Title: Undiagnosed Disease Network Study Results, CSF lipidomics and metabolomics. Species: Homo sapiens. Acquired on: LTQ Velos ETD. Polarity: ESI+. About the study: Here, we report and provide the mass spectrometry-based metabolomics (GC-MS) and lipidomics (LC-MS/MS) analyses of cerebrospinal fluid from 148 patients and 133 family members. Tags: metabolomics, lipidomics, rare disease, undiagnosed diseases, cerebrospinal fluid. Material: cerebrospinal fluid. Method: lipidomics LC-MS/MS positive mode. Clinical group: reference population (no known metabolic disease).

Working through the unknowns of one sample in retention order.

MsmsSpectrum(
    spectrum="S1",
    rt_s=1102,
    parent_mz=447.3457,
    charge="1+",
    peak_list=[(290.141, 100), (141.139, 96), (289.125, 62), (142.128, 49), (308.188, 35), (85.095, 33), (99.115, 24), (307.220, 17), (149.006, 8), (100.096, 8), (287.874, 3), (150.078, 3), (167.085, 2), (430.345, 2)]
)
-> Best ion formula, uncertain: C28H47O4+. A better scan would help confirm this. Some main peaks are unassigned, so the spectrum may be mixed.

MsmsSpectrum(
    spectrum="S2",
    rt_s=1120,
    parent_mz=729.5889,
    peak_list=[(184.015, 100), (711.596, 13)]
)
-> Best ion formula, uncertain: C41H82N2O6P+.
Peak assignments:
- 184.015: C7H7NO3P+

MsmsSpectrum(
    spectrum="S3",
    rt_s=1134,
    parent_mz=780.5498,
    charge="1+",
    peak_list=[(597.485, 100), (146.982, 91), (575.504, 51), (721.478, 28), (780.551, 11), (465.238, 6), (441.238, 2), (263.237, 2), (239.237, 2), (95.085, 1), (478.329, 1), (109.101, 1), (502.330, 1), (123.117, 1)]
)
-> Ion C42H80NNaO8P+, likely [M+Na]+ of C42H80NO8P; structure open. Likely class: Glycerophospholipids.
Peak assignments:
- 780.551: C42H80NNaO8P+ precursor
- 721.478: C39H71NaO8P+ (C3H9N lost)
- 575.504: C37H67O4+
- 465.238: C23H39NaO6P+
- 146.982: C2H5NaO4P+

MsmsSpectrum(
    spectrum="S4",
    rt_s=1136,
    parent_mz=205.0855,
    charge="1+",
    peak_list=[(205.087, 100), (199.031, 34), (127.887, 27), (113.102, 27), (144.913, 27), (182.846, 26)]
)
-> Best ion formula, uncertain: C12H13O3+.

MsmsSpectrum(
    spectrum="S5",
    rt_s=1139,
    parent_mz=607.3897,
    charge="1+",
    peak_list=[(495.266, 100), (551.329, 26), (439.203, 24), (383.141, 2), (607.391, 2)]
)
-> Ion C38H56O4P+, likely [M+H]+ of C38H55O4P; structure open. Likely class: Organic phosphoric acids and derivatives.
Ranked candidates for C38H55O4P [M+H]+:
- 0.16 CC(C)(C)c1ccc(OP(=O)(Oc2ccc(C(C)(C)C)cc2C(C)(C)C)Oc2ccc(C(C)(C)C)cc2C(C)(C)C)cc1 (in silico)
- 0.04 (2-tert-butylphenyl) bis(2,4-ditert-butylphenyl) phosphate, CC(C)(C)c1ccc(OP(=O)(Oc2ccccc2C(C)(C)C)Oc2ccc(C(C)(C)C)cc2C(C)(C)C)c(C(C)(C)C)c1
- 0.80 not listed
Peak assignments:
- 607.391: C38H56O4P+ precursor
- 551.329: C34H48O4P+ (C4H8 lost)
- 495.266: C30H40O4P+ (C8H16 lost)
- 439.203: C26H32O4P+ (C12H24 lost)

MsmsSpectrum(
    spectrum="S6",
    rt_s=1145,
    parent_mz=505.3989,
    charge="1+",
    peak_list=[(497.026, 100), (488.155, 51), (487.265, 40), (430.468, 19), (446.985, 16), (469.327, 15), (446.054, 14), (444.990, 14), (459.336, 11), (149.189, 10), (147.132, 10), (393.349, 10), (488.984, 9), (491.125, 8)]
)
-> Best ion formula, uncertain: C30H53N2O4+. A better scan would help confirm this.

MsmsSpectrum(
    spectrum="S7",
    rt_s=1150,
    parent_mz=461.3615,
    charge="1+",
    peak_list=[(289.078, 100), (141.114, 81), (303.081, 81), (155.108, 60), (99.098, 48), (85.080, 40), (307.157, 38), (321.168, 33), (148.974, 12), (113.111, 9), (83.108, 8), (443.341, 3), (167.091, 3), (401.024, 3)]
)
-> The ion is C29H49O4+. A better scan would help confirm this. Some main peaks are unassigned, so the spectrum may be mixed.

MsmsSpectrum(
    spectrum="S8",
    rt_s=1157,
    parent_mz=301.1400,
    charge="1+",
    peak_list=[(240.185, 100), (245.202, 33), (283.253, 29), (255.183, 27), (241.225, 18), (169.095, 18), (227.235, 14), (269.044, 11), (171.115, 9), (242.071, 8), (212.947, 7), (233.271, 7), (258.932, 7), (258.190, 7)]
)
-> Best ion formula, uncertain: C16H22NaO4+. This ion alone may not settle the call.

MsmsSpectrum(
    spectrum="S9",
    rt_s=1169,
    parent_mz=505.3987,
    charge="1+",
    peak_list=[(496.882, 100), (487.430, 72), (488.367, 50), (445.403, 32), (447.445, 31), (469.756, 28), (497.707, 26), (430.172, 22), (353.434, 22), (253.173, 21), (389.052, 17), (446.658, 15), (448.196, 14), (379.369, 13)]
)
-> Best ion formula, uncertain: C30H53N2O4+. Some main peaks are unassigned, so the spectrum may be mixed.

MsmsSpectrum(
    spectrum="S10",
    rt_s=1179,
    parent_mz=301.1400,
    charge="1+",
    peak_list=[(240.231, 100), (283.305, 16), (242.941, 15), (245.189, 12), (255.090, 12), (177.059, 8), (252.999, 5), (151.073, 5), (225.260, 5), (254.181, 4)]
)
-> The ion is C16H22NaO4+. This ion alone may not settle the call.

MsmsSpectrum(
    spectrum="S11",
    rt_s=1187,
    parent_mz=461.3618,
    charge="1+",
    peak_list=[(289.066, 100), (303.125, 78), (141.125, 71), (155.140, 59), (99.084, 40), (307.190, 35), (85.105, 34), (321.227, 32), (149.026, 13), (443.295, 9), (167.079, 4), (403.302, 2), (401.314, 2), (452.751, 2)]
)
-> The ion is C29H49O4+. A better scan would help confirm this. Some main peaks are unassigned, so the spectrum may be mixed.

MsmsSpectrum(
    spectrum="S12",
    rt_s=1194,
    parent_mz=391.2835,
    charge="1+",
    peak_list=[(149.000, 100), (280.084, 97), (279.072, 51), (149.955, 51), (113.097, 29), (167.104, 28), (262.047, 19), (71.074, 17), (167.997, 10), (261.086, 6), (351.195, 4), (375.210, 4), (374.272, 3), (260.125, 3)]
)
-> Best ion formula, uncertain: C24H39O4+. Some main peaks are unassigned, so the spectrum may be mixed.

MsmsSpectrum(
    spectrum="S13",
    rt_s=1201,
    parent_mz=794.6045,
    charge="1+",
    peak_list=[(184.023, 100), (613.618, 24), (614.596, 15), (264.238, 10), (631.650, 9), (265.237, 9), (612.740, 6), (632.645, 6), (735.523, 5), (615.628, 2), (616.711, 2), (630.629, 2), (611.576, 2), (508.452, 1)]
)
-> Best ion formula, uncertain: C46H85NO7P+.

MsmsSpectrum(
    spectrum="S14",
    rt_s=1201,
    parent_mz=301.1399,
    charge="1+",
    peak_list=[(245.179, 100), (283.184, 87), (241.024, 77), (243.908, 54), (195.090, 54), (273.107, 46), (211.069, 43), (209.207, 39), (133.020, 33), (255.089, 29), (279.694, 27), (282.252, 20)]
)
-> The ion is C16H22NaO4+. This ion alone may not settle the call.

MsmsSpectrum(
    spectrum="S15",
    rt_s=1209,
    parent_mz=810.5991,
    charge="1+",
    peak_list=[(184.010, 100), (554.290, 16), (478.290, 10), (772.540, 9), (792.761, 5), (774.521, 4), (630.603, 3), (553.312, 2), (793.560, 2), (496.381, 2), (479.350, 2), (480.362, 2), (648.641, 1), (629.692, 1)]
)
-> Best ion formula, uncertain: C46H85NO8P+.

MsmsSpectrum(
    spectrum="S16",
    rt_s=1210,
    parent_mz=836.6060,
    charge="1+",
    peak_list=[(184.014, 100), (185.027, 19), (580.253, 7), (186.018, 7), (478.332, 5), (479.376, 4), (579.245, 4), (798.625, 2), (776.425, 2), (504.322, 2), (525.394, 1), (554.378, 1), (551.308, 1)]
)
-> Best ion formula, uncertain: C44H86NO13+. A better scan would help confirm this.

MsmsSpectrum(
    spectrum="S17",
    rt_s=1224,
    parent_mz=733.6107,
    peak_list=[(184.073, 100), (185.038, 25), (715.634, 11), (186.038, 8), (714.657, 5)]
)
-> Ranked ion formulas (unconfirmed): C49H81O4+ (64% of fragment height).

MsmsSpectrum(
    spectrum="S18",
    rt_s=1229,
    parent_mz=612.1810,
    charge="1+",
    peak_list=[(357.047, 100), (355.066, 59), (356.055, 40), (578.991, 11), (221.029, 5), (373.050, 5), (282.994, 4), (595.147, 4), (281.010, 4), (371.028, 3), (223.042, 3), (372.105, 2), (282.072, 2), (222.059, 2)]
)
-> Reads as siloxane background ion. A better scan would help confirm this.

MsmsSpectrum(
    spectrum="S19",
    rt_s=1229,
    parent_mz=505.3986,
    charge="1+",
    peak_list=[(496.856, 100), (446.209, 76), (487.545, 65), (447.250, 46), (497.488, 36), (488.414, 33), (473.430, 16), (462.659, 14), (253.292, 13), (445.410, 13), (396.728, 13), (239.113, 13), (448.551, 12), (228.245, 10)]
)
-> Best ion formula, uncertain: C30H53N2O4+. A better scan would help confirm this.

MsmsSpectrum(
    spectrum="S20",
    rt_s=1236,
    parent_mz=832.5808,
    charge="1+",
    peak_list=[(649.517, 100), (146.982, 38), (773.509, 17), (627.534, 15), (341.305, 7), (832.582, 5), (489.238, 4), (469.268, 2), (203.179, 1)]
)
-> Tentatively the lipid PC 38:4 (C46H84NO8P, [M+Na]+).
Peak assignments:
- 832.582: C46H84NNaO8P+ precursor
- 773.509: C43H75NaO8P+ (C3H9N lost)
- 627.534: C41H71O4+
- 489.238: C25H39NaO6P+
- 341.305: C21H41O3+
- 146.982: C2H5NaO4P+

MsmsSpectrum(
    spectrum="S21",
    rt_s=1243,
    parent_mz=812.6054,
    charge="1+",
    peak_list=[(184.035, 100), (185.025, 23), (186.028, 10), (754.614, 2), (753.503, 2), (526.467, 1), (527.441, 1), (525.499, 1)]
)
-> Best ion formula, uncertain: C46H85NO8P+. What was isolated is the M+2 isotope of that ion.

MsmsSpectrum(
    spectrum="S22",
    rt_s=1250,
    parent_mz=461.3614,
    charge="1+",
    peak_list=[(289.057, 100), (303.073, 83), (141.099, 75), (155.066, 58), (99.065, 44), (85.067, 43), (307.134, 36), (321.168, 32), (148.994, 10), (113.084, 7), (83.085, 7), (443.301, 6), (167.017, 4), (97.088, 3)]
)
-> The ion is C29H49O4+. A better scan would help confirm this. Some main peaks are unassigned, so the spectrum may be mixed.

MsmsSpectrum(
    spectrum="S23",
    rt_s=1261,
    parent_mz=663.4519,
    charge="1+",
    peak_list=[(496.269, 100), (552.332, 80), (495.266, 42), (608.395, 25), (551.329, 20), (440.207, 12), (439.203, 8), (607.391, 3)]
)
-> Tentatively Tris(2,4-di-tert-butylphenyl)phosphate, CC(C)(C)c1ccc(OP(=O)(Oc2ccc(C(C)(C)C)cc2C(C)(C)C)Oc2ccc(C(C)(C)C)cc2C(C)(C)C)c(C(C)(C)C)c1 (C42H63O4P, [M+H]+).

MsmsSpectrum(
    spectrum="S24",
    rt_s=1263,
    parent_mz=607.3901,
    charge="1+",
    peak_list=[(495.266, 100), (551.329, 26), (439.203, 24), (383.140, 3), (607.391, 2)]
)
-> Ion C38H56O4P+, likely [M+H]+ of C38H55O4P; structure open. Likely class: Organic phosphoric acids and derivatives.
Ranked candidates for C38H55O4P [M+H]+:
- 0.16 CC(C)(C)c1ccc(OP(=O)(Oc2ccc(C(C)(C)C)cc2C(C)(C)C)Oc2ccc(C(C)(C)C)cc2C(C)(C)C)cc1 (in silico)
- 0.04 (2-tert-butylphenyl) bis(2,4-ditert-butylphenyl) phosphate, CC(C)(C)c1ccc(OP(=O)(Oc2ccccc2C(C)(C)C)Oc2ccc(C(C)(C)C)cc2C(C)(C)C)c(C(C)(C)C)c1
- 0.80 not listed
Peak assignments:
- 607.391: C38H56O4P+ precursor
- 551.329: C34H48O4P+ (C4H8 lost)
- 495.266: C30H40O4P+ (C8H16 lost)
- 439.203: C26H32O4P+ (C12H24 lost)

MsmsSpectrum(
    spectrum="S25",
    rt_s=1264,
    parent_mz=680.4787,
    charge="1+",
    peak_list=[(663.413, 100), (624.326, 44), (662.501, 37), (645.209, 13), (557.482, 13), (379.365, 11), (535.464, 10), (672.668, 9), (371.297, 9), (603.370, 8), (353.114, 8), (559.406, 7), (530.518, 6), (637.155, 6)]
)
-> Best ion formula, uncertain: C42H67NO4P+. This ion alone may not settle the call.

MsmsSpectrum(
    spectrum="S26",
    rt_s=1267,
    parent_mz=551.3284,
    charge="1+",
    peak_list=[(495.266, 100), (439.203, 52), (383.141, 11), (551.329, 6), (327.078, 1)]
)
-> Ion C34H48O4P+, likely [M+H]+ of C34H47O4P; structure open.
Ranked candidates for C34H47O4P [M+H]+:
- 0.28 bis(2,4-ditert-butylphenyl) phenyl phosphate, CC(C)(C)c1ccc(OP(=O)(Oc2ccccc2)Oc2ccc(C(C)(C)C)cc2C(C)(C)C)c(C(C)(C)C)c1
- 0.03 CC(C)(C)c1ccc(OP(=O)(Oc2ccc(C(C)(C)C)cc2)Oc2ccc(C(C)(C)C)cc2C(C)(C)C)cc1 (in silico)
- 0.69 not listed
Peak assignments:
- 551.329: C34H48O4P+ precursor
- 495.266: C30H40O4P+ (C4H8 lost)
- 439.203: C26H32O4P+ (C8H16 lost)
- 383.141: C22H24O4P+ (C12H24 lost)

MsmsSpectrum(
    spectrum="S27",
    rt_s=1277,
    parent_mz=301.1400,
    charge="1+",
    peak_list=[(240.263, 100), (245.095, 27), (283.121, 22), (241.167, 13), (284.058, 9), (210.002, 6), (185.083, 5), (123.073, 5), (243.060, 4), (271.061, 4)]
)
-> The ion is C16H22NaO4+. This ion alone may not settle the call.

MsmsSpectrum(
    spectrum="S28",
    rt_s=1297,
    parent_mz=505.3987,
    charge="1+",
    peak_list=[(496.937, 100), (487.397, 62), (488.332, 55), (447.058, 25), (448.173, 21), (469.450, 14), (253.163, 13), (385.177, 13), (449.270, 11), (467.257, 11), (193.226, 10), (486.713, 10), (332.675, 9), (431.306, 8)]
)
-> Best ion formula, uncertain: C30H53N2O4+. A better scan would help confirm this. Some main peaks are unassigned, so the spectrum may be mixed.

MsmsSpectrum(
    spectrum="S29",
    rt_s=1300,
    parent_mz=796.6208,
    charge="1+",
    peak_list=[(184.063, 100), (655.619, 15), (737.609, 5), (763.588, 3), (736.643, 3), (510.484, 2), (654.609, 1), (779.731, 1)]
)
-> Best ion formula, uncertain: C46H87NO7P+. A better scan would help confirm this.
